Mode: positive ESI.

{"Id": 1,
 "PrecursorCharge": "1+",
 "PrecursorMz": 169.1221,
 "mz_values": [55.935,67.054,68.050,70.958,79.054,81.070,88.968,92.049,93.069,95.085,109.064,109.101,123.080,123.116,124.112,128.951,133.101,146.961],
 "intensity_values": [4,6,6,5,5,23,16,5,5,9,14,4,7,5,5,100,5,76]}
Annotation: C10H17O2+; most likely C10H16O2 as [M+H]+. No structure assigned. Much of the strong signal is not assigned to this ion. It comes off at 3.2 min.

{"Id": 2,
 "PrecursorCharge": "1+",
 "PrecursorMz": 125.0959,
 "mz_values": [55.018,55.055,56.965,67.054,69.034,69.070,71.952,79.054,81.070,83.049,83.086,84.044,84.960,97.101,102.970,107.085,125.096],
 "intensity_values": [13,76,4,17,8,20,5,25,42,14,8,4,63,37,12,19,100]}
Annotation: C8H13O+; most likely C8H12O as [M+H]+. No structure assigned. It comes off at 3.2 min.
Annotated peaks: m/z 125.096 precursor; m/z 107.085 C8H11+ (loss of H2O); m/z 97.101 C7H13+ (loss of CO); m/z 83.086 C6H11+ (loss of C2H2O); m/z 83.049 C5H7O+ (loss of C3H6); m/z 81.070 C6H9+ (loss of C2H4O); m/z 79.054 C6H7+ (loss of C2H6O); m/z 69.070 C5H9+ (loss of C3H4O); m/z 69.034 C4H5O+ (loss of C4H8); m/z 67.054 C5H7+ (loss of C3H6O); m/z 55.055 C4H7+ (loss of C4H6O); m/z 55.018 C3H3O+ (loss of C5H10)

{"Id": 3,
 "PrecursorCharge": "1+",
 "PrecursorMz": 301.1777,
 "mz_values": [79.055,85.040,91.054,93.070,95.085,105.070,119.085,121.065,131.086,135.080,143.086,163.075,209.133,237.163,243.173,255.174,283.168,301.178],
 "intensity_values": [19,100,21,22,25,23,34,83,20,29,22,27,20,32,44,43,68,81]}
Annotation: Mass differences fit H2O to 283.168, CH2O2 to 255.174. Small ions: 135.080 C9H11O+, 131.086 C10H11+, 121.065 C8H9O+, 119.085 C9H11+, 105.070 C8H9+, 95.085 C7H11+, 93.070 C7H9+, 91.054 C7H7+, 85.040 C3H5N2O+, 79.055 C6H7+. No formula scored well. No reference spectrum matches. It comes off at 3.2 min.

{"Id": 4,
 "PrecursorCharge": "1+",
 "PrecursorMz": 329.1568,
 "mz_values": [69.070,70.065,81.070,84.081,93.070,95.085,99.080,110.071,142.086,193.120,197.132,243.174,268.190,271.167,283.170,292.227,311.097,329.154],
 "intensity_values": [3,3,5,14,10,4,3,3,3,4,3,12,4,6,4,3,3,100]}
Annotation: Small ions: 142.086 C7H12NO2+, 110.071 C5H8N3+, 99.080 C6H11O+, 95.085 C7H11+, 93.070 C7H9+, 84.081 C5H10N+, 81.070 C6H9+, 70.065 C4H8N+, 69.070 C5H9+. No formula scored well. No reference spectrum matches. It comes off at 3.2 min.

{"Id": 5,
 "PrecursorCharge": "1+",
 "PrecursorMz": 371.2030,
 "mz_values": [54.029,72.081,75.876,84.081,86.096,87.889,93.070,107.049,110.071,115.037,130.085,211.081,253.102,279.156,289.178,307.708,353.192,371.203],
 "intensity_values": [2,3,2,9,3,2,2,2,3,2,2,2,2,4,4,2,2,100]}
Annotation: Mass differences fit H2O to 353.192. Candidate ion formulas, none certain: C15H27N6O5+ (score 0.82, explains 71%). Top candidate: [M+H]+ of C15H26N6O5. If C15H27N6O5+: fragments: 353.192 C15H25N6O4+, 289.178 C14H21N6O+, 279.156 C12H19N6O2+, 110.071 C5H8N3+, 107.049 C7H7O+, 93.070 C7H9+, 86.096 C5H12N+, 84.081 C5H10N+, 72.081 C4H10N+. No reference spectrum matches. It comes off at 3.3 min.

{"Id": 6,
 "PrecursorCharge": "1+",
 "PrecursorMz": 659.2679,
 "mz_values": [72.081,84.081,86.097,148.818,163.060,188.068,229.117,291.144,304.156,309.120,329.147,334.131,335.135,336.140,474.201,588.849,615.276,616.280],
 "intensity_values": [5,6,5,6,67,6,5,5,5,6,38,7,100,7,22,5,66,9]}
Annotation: Best ion formula, uncertain: C33H40N4NaO9+. Class: Tetrapyrroles and derivatives. It comes off at 3.2 min.
Annotated peaks: m/z 615.276 C32H40N4NaO7+ (loss of CO2); m/z 334.131 C21H17N3Na+; m/z 329.147 C16H22N2NaO4+; m/z 309.120 C16H18N2NaO3+; m/z 229.117 C10H17N2O4+; m/z 188.068 C9H11NNaO2+; m/z 163.060 C6H11O5+; m/z 86.097 C5H12N+; m/z 84.081 C5H10N+; m/z 72.081 C4H10N+

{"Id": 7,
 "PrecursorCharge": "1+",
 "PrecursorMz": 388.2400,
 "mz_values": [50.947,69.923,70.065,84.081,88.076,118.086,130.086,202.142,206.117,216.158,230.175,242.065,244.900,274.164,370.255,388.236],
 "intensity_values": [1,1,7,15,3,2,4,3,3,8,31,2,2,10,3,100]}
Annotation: Small ions: 118.086 C5H12NO2+, 88.076 C4H10NO+, 84.081 C5H10N+, 70.065 C4H8N+. No formula scored well. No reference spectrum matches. It comes off at 3.3 min.

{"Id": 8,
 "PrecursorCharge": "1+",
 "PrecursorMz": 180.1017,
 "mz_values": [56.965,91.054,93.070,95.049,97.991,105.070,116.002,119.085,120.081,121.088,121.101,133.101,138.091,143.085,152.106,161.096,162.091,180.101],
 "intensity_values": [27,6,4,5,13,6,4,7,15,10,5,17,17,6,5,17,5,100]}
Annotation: Composition C10H14NO2+; not identified further. It comes off at 3.2 min.

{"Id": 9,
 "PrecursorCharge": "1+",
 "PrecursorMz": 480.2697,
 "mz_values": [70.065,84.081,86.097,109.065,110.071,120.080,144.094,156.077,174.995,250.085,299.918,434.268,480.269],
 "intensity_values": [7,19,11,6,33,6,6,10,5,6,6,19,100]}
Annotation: Small ions: 156.077 C6H10N3O2+, 120.080 C8H10N+, 110.071 C5H8N3+, 109.065 C7H9O+, 86.097 C5H12N+, 84.081 C5H10N+, 70.065 C4H8N+. No formula scored well. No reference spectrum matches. It comes off at 3.3 min.

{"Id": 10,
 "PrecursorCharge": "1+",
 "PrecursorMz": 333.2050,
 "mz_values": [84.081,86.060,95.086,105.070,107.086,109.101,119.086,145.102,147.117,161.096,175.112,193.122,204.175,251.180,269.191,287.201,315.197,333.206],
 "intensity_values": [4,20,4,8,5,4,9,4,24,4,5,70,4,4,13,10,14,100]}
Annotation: [M+H]+ of C20H28O4; a weak lead is Marrubiin, CC1CC2OC(=O)C3(C)CCCC(C)(C23)C1(O)CCc1ccoc1 or something close to it. It comes off at 3.2 min.
Annotated peaks: m/z 333.206 precursor; m/z 287.201 C19H27O2+ (loss of CH2O2); m/z 193.122 C12H17O2+; m/z 175.112 C12H15O+; m/z 161.096 C11H13O+; m/z 147.117 C11H15+; m/z 145.102 C11H13+; m/z 119.086 C9H11+; m/z 109.101 C8H13+; m/z 107.086 C8H11+; m/z 105.070 C8H9+; m/z 95.086 C7H11+
Chance of each structure for C20H28O4 [M+H]+: 0.46 Marrubiin, CC1CC2OC(=O)C3(C)CCCC(C)(C23)C1(O)CCc1ccoc1; 0.23 CC1CCC2C3(C)CCCC2(OC3=O)C1(C)CCC1=CC(=O)OC1; 0.04 CC(=CC1CC(C)=CC(=O)O1)CCCC(C)C1=CC(=O)C(C)(C)O1; 0.27 not listed

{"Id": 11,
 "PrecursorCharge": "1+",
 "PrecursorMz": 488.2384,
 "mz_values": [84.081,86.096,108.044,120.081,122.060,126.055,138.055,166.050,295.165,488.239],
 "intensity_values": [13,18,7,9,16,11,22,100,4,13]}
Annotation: Small ions: 138.055 C7H8NO2+, 126.055 C6H8NO2+, 122.060 C7H8NO+, 120.081 C8H10N+, 108.044 C6H6NO+, 86.096 C5H12N+, 84.081 C5H10N+. Candidate ion formulas, none certain: C25H34N3O7+ (score 0.45, explains 91%). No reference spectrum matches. It comes off at 3.2 min.

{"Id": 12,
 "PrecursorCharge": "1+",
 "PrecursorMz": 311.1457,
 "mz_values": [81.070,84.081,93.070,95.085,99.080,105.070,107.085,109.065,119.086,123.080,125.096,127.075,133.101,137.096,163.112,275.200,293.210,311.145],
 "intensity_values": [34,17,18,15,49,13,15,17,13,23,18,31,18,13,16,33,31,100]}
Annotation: Small ions: 137.096 C9H13O+, 133.101 C10H13+, 127.075 C7H11O2+, 125.096 C8H13O+, 123.080 C8H11O+, 119.086 C9H11+, 109.065 C7H9O+, 107.085 C8H11+, 105.070 C8H9+, 99.080 C6H11O+, 95.085 C7H11+, 93.070 C7H9+, 84.081 C5H10N+, 81.070 C6H9+. No formula scored well. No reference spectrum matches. It comes off at 3.3 min.

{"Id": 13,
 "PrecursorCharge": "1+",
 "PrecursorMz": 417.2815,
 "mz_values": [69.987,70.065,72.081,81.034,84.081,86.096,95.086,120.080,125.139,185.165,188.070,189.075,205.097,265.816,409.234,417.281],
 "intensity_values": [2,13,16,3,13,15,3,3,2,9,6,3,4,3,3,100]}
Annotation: Small ions: 120.080 C8H10N+, 95.086 C7H11+, 86.096 C5H12N+, 84.081 C5H10N+, 81.034 C5H5O+, 72.081 C4H10N+, 70.065 C4H8N+. No formula scored well. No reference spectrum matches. It comes off at 3.3 min.

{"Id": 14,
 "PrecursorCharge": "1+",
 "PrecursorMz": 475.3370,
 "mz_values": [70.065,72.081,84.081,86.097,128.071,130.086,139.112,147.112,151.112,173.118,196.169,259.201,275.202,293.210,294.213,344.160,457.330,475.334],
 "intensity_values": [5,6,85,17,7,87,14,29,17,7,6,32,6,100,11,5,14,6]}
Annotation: Small ions: 173.118 C9H17O3+, 147.112 C6H15N2O2+, 139.112 C9H15O+, 130.086 C6H12NO2+, 128.071 C6H10NO2+, 86.097 C5H12N+, 84.081 C5H10N+, 72.081 C4H10N+, 70.065 C4H8N+. No formula scored well. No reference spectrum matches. It comes off at 3.3 min.

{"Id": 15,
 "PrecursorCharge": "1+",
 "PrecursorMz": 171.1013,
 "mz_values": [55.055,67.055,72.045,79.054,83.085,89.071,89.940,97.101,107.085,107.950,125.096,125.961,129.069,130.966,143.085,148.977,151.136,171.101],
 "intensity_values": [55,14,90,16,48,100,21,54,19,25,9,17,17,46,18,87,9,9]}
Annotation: Composition C9H15O3+; not identified further. A better scan would help confirm this. Much of the strong signal is not assigned to this ion. It comes off at 3.3 min.

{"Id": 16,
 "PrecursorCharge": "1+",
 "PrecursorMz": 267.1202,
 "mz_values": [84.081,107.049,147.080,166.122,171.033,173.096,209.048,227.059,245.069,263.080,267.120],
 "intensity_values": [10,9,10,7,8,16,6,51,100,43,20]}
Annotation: Small ions: 84.081 C5H10N+. No formula scored well. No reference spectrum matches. It comes off at 3.2 min.

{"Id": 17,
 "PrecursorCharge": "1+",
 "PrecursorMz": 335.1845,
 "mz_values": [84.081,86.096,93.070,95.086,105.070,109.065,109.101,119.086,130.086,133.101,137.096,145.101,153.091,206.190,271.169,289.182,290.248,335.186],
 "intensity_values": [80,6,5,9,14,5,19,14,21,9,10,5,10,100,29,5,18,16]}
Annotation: Mass differences fit CH2O2 + H2O to 271.169. Small ions: 153.091 C9H13O2+, 137.096 C9H13O+, 133.101 C10H13+, 130.086 C6H12NO2+, 119.086 C9H11+, 109.101 C8H13+, 105.070 C8H9+, 95.086 C7H11+, 93.070 C7H9+, 86.096 C5H12N+, 84.081 C5H10N+. No formula scored well. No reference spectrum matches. It comes off at 3.3 min.

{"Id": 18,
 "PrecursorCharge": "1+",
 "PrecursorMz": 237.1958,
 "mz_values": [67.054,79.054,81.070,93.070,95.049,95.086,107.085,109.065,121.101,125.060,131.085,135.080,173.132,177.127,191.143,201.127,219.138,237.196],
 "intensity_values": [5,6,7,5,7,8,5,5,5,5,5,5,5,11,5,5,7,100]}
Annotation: Best ion formula, uncertain: C14H25N2O+. This ion alone may not settle the call. It comes off at 3.2 min.
Annotated peaks: m/z 237.196 precursor; m/z 191.143 C13H19O+ (loss of CH6N2); m/z 177.127 C12H17O+ (loss of C2H8N2); m/z 173.132 C13H17+ (loss of CH8N2O); m/z 135.080 C9H11O+; m/z 121.101 C9H13+; m/z 109.065 C7H9O+; m/z 107.085 C8H11+; m/z 95.086 C7H11+; m/z 95.049 C6H7O+; m/z 93.070 C7H9+; m/z 81.070 C6H9+; m/z 79.054 C6H7+; m/z 67.054 C5H7+

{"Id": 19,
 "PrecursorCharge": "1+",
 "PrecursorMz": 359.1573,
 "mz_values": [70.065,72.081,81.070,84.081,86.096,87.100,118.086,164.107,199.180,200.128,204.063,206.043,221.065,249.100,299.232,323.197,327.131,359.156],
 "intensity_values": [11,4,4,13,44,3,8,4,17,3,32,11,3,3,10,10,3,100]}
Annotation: C17H24N2NaO5+; most likely C17H24N2O5 as [M+Na]+. No structure assigned. A better scan would help confirm this. It comes off at 3.2 min.
Annotated peaks: m/z 359.156 precursor; m/z 327.131 C16H20N2NaO4+ (loss of CH4O); m/z 206.043 C8H9NNaO4+; m/z 204.063 C9H11NNaO3+; m/z 200.128 C10H18NO3+; m/z 164.107 C10H14NO+; m/z 118.086 C5H12NO2+; m/z 86.096 C5H12N+; m/z 84.081 C5H10N+; m/z 81.070 C6H9+; m/z 72.081 C4H10N+; m/z 70.065 C4H8N+

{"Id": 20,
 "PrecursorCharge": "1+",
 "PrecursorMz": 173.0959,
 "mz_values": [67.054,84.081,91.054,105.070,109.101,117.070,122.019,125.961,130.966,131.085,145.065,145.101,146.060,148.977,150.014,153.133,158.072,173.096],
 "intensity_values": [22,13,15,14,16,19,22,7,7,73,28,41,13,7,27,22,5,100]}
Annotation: Mass differences fit CO to 145.101, C2H4 to 145.065, C2H2O to 131.085. Small ions: 145.101 C11H13+, 131.085 C10H11+, 117.070 C9H9+, 109.101 C8H13+, 105.070 C8H9+, 91.054 C7H7+, 67.054 C5H7+. No formula scored well. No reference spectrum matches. It comes off at 3.2 min.

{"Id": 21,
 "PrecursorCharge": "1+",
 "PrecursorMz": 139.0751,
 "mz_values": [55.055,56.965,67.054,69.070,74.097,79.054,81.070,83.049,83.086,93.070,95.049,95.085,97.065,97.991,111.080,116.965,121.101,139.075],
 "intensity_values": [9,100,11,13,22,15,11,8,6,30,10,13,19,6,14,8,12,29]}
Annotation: Composition C8H11O2+; not identified further. It comes off at 3.3 min.
Annotated peaks: m/z 139.075 precursor; m/z 111.080 C7H11O+ (loss of CO); m/z 97.065 C6H9O+ (loss of C2H2O); m/z 95.085 C7H11+ (loss of CO2); m/z 95.049 C6H7O+ (loss of C2H4O); m/z 93.070 C7H9+ (loss of CH2O2); m/z 83.086 C6H11+ (loss of C2O2); m/z 83.049 C5H7O+ (loss of C3H4O); m/z 81.070 C6H9+ (loss of C2H2O2); m/z 79.054 C6H7+ (loss of C2H4O2); m/z 69.070 C5H9+ (loss of C3H2O2); m/z 67.054 C5H7+ (loss of C3H4O2); m/z 55.055 C4H7+ (loss of C4H4O2)

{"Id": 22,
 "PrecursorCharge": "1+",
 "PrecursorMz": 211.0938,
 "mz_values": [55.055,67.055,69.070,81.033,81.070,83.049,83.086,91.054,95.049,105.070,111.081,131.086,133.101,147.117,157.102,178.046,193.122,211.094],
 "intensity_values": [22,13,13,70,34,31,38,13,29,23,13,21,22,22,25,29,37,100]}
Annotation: Small ions: 111.081 C7H11O+, 83.086 C6H11+, 83.049 C5H7O+, 81.070 C6H9+, 69.070 C5H9+, 67.055 C5H7+, 55.055 C4H7+. No formula scored well. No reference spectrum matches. It comes off at 3.3 min.

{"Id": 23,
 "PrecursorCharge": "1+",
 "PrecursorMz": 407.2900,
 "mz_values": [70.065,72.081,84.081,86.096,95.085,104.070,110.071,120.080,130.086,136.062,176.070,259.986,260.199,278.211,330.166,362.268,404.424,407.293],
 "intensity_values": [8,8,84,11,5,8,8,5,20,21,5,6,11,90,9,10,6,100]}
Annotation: Mass differences fit CH3NO to 362.268. Candidate ion formulas, none certain: C23H39N2O4+ (score 0.57, explains 68%). Top candidate: [M+H]+ of C23H38N2O4. If C23H39N2O4+: peaks explained: 362.268 C22H36NO3+, 278.211 C17H28NO2+, 176.070 C10H10NO2+, 130.086 C6H12NO2+, 120.080 C8H10N+, 104.070 C4H10NO2+, 95.085 C7H11+, 86.096 C5H12N+, 84.081 C5H10N+, 72.081 C4H10N+, 70.065 C4H8N+. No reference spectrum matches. It comes off at 3.2 min.

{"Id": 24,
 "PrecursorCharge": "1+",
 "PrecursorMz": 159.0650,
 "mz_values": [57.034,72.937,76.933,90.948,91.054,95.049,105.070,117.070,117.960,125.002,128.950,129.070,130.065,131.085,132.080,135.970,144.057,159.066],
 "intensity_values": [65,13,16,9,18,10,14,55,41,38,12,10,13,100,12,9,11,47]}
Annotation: Best ion formula, uncertain: C7H11O4+. A better scan would help confirm this. It comes off at 3.2 min.

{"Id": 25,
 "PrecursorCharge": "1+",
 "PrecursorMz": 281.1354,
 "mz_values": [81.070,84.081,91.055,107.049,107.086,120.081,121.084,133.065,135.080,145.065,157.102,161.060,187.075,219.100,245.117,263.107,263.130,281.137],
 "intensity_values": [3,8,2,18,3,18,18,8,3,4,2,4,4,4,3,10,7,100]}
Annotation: Small ions: 157.102 C12H13+, 120.081 C8H10N+, 107.086 C8H11+, 84.081 C5H10N+, 81.070 C6H9+. No formula scored well. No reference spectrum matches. It comes off at 3.3 min.

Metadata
Source: Mus musculus
Acquired on: Q Exactive
Study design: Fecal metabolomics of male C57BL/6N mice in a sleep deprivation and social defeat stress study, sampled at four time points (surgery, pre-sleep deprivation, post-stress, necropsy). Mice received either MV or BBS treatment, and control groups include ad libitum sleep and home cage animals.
This injection: extract: methanol-water (1:1); sleep: sleep deprivation; time: pre sleep deprivation; method: C18 reverse phase, positive mode, Q Exactive; treatment: BBS (control); latitude and longitude as deposited: 42.06 N, 87.67 W; material: stool; strain: C57BL/6N
Data set: ONR Primary - Stool
Accession: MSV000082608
